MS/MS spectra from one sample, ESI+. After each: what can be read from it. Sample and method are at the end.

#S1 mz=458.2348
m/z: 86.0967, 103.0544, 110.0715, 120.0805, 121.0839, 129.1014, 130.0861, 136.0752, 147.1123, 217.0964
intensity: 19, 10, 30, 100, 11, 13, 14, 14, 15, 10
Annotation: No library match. No confident formula. Low-mass fragments fit 136.0752 C8H10NO+, 130.0861 C6H12NO2+, 103.0544 C8H7+, 86.0967 C5H12N+. Retention 3.7 min.

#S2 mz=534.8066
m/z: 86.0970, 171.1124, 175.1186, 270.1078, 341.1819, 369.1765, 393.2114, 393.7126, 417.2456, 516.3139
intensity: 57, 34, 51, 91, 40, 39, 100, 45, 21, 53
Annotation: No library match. No confident formula. Low-mass fragments fit 171.1124 C8H15N2O2+. Retention 3.7 min.

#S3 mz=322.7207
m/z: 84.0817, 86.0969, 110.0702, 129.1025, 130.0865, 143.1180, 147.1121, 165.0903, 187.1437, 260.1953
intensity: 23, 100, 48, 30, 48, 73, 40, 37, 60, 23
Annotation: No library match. No confident formula. Retention 3.7 min.

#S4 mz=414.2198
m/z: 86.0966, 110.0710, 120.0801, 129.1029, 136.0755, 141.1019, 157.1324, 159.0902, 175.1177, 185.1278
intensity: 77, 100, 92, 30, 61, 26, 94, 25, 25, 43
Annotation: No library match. No confident formula. Low-mass fragments fit 141.1019 C7H13N2O+, 136.0755 C8H10NO+, 110.0710 C5H8N3+, 86.0966 C5H12N+. Retention 3.7 min.

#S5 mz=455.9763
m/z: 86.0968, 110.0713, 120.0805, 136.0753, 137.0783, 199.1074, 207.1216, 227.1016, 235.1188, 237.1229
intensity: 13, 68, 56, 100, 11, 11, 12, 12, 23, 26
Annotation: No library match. No confident formula. Low-mass fragments fit 136.0753 C8H10NO+, 110.0713 C5H8N3+, 86.0968 C5H12N+. Retention 3.8 min.

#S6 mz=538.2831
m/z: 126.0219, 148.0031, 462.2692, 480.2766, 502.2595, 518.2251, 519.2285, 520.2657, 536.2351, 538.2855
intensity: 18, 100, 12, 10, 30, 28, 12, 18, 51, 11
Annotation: Likely formula C26H45NO7S ([M+Na]+, ion C26H45NNaO7S+). Retention 3.9 min.
Fragment ions: 126.0219: C2H8NO3S+ | 480.2766: C26H42NO5S+ (loss of H3NaO2) | 538.2855: precursor
Possible structures for C26H45NO7S [M+Na]+ (probability): taurohyocholic acid, CC(CCC(=O)NCCS(=O)(=O)O)C1CCC2C3C(O)C(O)C4CC(O)CCC4(C)C3CCC12C 30% | CC(CCC(=O)NCCS(=O)(=O)O)C1CCC2C3C(O)CC4CC(O)CCC4(C)C3C(O)CC12C 4% | CC(CCC(=O)NCCS(=O)(=O)O)C1CCC2C3CC(O)C4CC(O)CCC4(C)C3CC(O)C12C 4% | none of these 62%

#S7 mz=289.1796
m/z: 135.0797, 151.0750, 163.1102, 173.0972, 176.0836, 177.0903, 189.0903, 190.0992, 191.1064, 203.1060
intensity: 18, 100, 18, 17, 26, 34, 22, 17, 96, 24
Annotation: Likely formula C18H24O3 ([M+H]+, ion C18H25O3+). Retention 4.6 min.
Fragment ions: 135.0797: C9H11O+ | 151.0750: C9H11O2+ | 176.0836: C11H12O2+• | 177.0903: C11H13O2+ | 189.0903: C12H13O2+ | 190.0992: C12H14O2+• | 191.1064: C12H15O2+ (loss of C6H10O) | 203.1060: C13H15O2+ (loss of C5H10O)

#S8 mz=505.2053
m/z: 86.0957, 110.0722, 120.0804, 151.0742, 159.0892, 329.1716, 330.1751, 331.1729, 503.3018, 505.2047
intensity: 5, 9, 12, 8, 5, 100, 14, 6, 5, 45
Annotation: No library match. No confident formula. Mass differences fit C6H8O6 to 329.1716. Retention 4.6 min.

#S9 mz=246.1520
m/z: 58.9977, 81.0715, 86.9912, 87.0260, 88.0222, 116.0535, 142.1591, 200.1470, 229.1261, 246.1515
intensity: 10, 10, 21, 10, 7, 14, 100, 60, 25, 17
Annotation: [M+H]+ of C12H23NO2S; best candidate, uncertain: 2-octyl-1,3-thiazolidine-4-carboxylic acid, CCCCCCCCC1NC(C(=O)O)CS1. Retention 4.6 min.
Fragment ions: 87.0260: C4H7S+ | 88.0222: C3H6NS+ | 116.0535: C5H10NS+ | 142.1591: C9H20N+ | 200.1470: C11H22NS+ (loss of CH2O2) | 246.1515: precursor
Possible structures for C12H23NO2S [M+H]+ (probability): 2-octyl-1,3-thiazolidine-4-carboxylic acid, CCCCCCCCC1NC(C(=O)O)CS1 62% | CCCCCC=CCCNC(CS)C(=O)O (in silico) 3% | none of these 35%

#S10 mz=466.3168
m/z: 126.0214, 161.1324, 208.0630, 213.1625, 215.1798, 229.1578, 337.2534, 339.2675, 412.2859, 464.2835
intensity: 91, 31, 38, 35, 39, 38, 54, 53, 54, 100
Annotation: Ion formula C26H44NO6+; adduct and structure open. Likely class: Steroids and steroid derivatives. Retention 4.8 min.
Fragment ions: 161.1324: C12H17+ | 213.1625: C16H21+ | 215.1798: C16H23+ | 229.1578: C16H21O+ | 339.2675: C24H35O+

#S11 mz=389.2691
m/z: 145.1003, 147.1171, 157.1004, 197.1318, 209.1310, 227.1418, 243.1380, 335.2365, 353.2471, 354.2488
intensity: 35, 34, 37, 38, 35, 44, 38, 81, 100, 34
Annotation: [M+H-H2O]+ of C24H38O5, probably 7-Ketodeoxycholic acid, CC(CCC(=O)O)C1CCC2C3C(=O)CC4CC(O)CCC4(C)C3CC(O)C12C. Retention 4.9 min.
Fragment ions: 145.1003: C11H13+ | 157.1004: C12H13+ | 197.1318: C15H17+ | 209.1310: C16H17+ | 227.1418: C16H19O+ | 243.1380: C16H19O2+ | 335.2365: C24H31O+ (loss of 3 H2O) | 353.2471: C24H33O2+ (loss of 2 H2O)
Possible structures (probability): 7-Ketodeoxycholic acid, CC(CCC(=O)O)C1CCC2C3C(=O)CC4CC(O)CCC4(C)C3CC(O)C12C as [M+H-H2O]+ 73% | 9(11),(5beta)-Cholenic acid-3alpha-ol-12-one, CC(CCC(=O)O)C1CCC2C3CCC4CC(O)CCC4(C)C3=CC(=O)C12C as [M+H]+ 4% | none of these 23%

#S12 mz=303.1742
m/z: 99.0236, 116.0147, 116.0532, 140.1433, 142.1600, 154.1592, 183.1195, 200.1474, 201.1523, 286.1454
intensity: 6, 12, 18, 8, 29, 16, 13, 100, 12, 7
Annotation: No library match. No confident formula. Low-mass fragments fit 154.1592 C10H20N+, 140.1433 C9H18N+. Retention 5.1 min.

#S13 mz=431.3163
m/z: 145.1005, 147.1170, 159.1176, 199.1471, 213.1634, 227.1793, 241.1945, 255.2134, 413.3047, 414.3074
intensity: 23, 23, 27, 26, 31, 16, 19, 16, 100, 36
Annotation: Likely CC(CCCC(CO)C(=O)O)C1CCC2C3C(O)CC4CC(O)CCC4(C)C3CC(O)C12C or a close isomer (C27H46O6, [M+H-2H2O]+). Retention 5.3 min.
Fragment ions: 145.1005: C11H13+ | 199.1471: C15H19+ | 213.1634: C16H21+ | 227.1793: C17H23+ | 241.1945: C18H25+ | 413.3047: C27H41O3+ (loss of H2O)
Possible structures for C27H46O6 [M+H-2H2O]+ (probability): CC(CCCC(CO)C(=O)O)C1CCC2C3C(O)CC4CC(O)CCC4(C)C3CC(O)C12C 17% | CC(CCC(O)C(C)C(=O)O)C1CCC2C3C(O)CC4CC(O)CCC4(C)C3CC(O)C12C 7% | CC(CC(O)CC(C)C1CCC2C3C(O)CC4CC(O)CCC4(C)C3CC(O)C12C)C(=O)O 4% | none of these 72%

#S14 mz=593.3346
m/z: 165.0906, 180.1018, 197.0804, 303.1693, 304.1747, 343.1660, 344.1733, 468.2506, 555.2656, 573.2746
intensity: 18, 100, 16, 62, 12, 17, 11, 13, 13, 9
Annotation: [M+H]+ of C33H44N4O6; best candidate, uncertain: Urobilinogen, CCC1=C(C)C(Cc2[nH]c(Cc3[nH]c(CC4NC(=O)C(C)=C4CC)c(C)c3CCC(=O)O)c(CCC(=O)O)c2C)NC1=O. Retention 5.3 min.
Fragment ions: 165.0906: C10H13O2+ | 180.1018: C10H14NO2+ | 197.0804: C10H13O4+ | 303.1693: C17H23N2O3+ | 343.1660: C22H21N3O+• | 344.1733: C19H24N2O4+• | 468.2506: C31H34NO3+
Possible structures for C33H44N4O6 [M+H]+ (probability): Urobilinogen, CCC1=C(C)C(Cc2[nH]c(Cc3[nH]c(CC4NC(=O)C(C)=C4CC)c(C)c3CCC(=O)O)c(CCC(=O)O)c2C)NC1=O 63% | CCC1=C(C)C(Cc2[nH]c(Cc3[nH]c(CC4NC(=O)C(CC)=C4C)c(C)c3CCC(=O)O)c(CCC(=O)O)c2C)NC1=O 6% | none of these 31%

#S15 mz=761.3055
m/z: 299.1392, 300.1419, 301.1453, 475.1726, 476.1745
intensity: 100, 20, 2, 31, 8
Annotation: Tentatively Bilirubin glucuronide, C=CC1=C(C)C(=Cc2[nH]c(Cc3[nH]c(C=C4NC(=O)C(C)=C4C=C)c(C)c3CCC(=O)O)c(CCC(=O)OC3OC(C(=O)O)C(O)C(O)C3O)c2C)NC1=O or a related isomer (C39H44N4O12, [M+H]+). Likely class: Tetrapyrroles and derivatives. Retention 5.5 min.
Fragment ions: 299.1392: C17H19N2O3+
Possible structures for C39H44N4O12 [M+H]+ (probability): Bilirubin glucuronide, C=CC1=C(C)C(=Cc2[nH]c(Cc3[nH]c(C=C4NC(=O)C(C)=C4C=C)c(C)c3CCC(=O)O)c(CCC(=O)OC3OC(C(=O)O)C(O)C(O)C3O)c2C)NC1=O 23% | mono(glucosyluronic acid)bilirubin, C=CC1=C(C)C(=Cc2[nH]c(Cc3[nH]c(C=C4NC(=O)C(C)=C4C=C)c(C)c3CCC(=O)OC3OC(C(=O)O)C(O)C(O)C3O)c(CCC(=O)O)c2C)NC1=O 21% | C=CC1=C(C)C(=Cc2[nH]c(Cc3[nH]c(C=C4NC(=O)C(C)=C4C=C)c(C)c3CCC(=O)O)c(CCC(=O)OC3C(O)C(O)OC(C(=O)O)C3O)c2C)NC1=O 3% | C=CC1=C(C)C(=Cc2[nH]c(Cc3[nH]c(C=C4NC(=O)C(C)=C4C=C)c(C)c3CCC(=O)O)c(CCC(=O)OC3C(O)OC(C(=O)O)C(O)C3O)c2C)NC1=O 3% | none of these 50%

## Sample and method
Source: Mus musculus
MS platform: impact
Method: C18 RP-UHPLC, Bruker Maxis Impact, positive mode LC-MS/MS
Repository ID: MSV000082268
